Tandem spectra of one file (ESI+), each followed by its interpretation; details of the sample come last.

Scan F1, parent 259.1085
50-100%: 146.0602 [C9H8NO+]
15-50%: 86.0606 [C4H8NO+] / 94.0293 [C5H4NO+] / 120.0810 [C8H10N+] / 213.1023 [C13H13N2O+ (loss of CH2O2)] / 241.0972 [C14H13N2O2+ (loss of H2O)]
0-15%: 68.0501 [C4H6N+] / 86.0970 / 136.0759 / 153.0661 / 165.0660 [C8H9N2O2+ (loss of C6H6O)] / 181.0759 [C12H9N2+ (loss of C2H6O3)]
Call: Likely formula C14H14N2O3 ([M+H]+, ion C14H15N2O3+). Confidence 0.82. Eluted at 170 s.

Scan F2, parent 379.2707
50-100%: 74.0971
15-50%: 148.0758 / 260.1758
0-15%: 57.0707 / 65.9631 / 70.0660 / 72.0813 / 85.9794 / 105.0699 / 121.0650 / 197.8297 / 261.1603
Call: Fragments with one fitting formula: 105.0699 C8H9+, 72.0813 C4H10N+. No confident formula. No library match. Eluted at 186 s.

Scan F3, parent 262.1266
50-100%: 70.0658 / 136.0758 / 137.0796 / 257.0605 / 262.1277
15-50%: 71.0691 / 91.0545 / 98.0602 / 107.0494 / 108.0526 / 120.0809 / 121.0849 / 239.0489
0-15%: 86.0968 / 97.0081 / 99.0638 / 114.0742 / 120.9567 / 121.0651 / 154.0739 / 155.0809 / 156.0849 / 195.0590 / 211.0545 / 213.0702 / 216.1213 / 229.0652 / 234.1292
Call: Likely cyclo(tyrosyl-prolyl), O=C1NC(Cc2ccc(O)cc2)C(=O)N2CCCC12 or a close isomer (C14H16N2O3, [M+H]+). Class: Carboxylic acids and derivatives. The selected precursor is its M+1 isotope peak. Confidence 0.81. Eluted at 166 s.

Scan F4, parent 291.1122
50-100%: 158.0602 [C10H8NO+]
15-50%: 246.0917 [C17H12NO+ (loss of CH3NO)]
0-15%: 105.0703 / 130.0655 [C9H8N+] / 132.0444 [C8H6NO+] / 135.0920 / 144.0811 [C10H10N+] / 153.0659 [C7H9N2O2+] / 159.0679 / 243.1125 / 263.1170
Call: Tentative composition C18H15N2O2+. Confidence 0.56. Eluted at 162 s.

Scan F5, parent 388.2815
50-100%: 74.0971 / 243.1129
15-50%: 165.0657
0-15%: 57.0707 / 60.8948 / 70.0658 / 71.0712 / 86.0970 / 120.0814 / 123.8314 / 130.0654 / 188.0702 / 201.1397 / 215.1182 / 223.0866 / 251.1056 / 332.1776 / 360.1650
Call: Fragments with one fitting formula: 130.0654 C9H8N+, 120.0814 C8H10N+, 86.0970 C5H12N+. No confident formula. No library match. Eluted at 180 s.

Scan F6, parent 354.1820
50-100%: 167.1180 [C9H15N2O+]
15-50%: 181.1337 [C10H17N2O+] / 195.1129 [C10H15N2O2+] / 209.1289 [C11H17N2O2+]
0-15%: 62.9824 / 68.0503 [C4H6N+] / 70.0656 [C4H8N+] / 72.0815 [C4H10N+] / 74.0971 [C4H12N+] / 86.0967 [C5H12N+] / 113.0712 [C5H9N2O+] / 130.0651 / 134.0517 / 139.1226 [C8H15N2+] / 144.0813 / 153.1385 [C9H17N2+] / 156.0809 [C11H10N+] / 195.0929 [C13H11N2+] / 221.0419 / 237.0663 / 281.1273 / 308.1128 / 312.1693 / 326.1846
Call: Tentative composition C20H24N3O3+. Confidence 0.69. Eluted at 183 s.

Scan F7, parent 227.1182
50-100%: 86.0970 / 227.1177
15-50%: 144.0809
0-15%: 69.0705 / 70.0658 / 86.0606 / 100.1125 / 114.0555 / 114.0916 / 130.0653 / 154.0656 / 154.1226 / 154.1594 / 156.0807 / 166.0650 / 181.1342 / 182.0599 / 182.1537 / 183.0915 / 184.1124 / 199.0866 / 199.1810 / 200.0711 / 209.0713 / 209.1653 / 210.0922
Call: Tentative composition C14H15N2O+. Eluted at 178 s.

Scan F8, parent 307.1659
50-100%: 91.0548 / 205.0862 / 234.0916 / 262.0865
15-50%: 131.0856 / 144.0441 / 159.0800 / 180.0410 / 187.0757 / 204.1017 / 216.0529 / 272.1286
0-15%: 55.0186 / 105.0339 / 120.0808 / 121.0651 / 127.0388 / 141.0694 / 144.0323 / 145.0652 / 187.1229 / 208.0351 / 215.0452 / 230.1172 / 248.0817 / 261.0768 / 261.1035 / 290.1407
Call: Probably not a sample metabolite as such: calcium adduct ion, CaC12H29NO5+. Confidence 0.51. Eluted at 160 s.

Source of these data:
Organism: Bacillus subtilis
Treatment: untreated control
Title: ChemProp2-Xenobiotic Metabolism
Tags: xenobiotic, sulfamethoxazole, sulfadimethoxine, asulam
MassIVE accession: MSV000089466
